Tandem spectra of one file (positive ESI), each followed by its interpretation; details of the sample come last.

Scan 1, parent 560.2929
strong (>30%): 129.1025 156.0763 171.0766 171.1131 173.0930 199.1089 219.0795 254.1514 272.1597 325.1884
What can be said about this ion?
By mass alone: 171.0766 C7H11N2O3+, 156.0763 C6H10N3O2+, 129.1025 C6H13N2O+. tR 3.0 min.

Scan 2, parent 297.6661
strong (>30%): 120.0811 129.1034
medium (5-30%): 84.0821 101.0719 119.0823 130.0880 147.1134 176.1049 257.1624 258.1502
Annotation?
No annotation. tR 0.5 min.

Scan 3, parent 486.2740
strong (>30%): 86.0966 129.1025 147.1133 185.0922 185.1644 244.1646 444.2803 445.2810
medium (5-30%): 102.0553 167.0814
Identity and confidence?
Best ion formula, uncertain: C21H37N6O7+. The selected precursor is its M+1 isotope peak. tR 2.8 min.

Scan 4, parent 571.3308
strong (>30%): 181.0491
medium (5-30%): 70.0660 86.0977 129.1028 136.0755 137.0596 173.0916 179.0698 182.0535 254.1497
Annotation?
By mass alone: 173.0916 C7H13N2O3+, 129.1028 C6H13N2O+, 70.0660 C4H8N+. tR 3.3 min.

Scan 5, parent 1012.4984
strong (>30%): 254.1127 [C11H16N3O4+] 263.1053 371.1918 637.3174 638.3201 1012.4943 [C48H70N9O15+ precursor]
medium (5-30%): 343.1986 353.1801 [C15H29O9+] 728.3620 746.3719
What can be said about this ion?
C48H70N9O15+; most likely C48H69N9O15 as [M+H]+. No structure assigned. tR 4.0 min.

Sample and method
Sample origin: Acinonyx jubatus
MS platform: maXis
This injection: treatment: beef-only diet; extract: 50% methanol; method: C18 UHPLC, maXis Q-TOF, positive mode; material: feces
Project: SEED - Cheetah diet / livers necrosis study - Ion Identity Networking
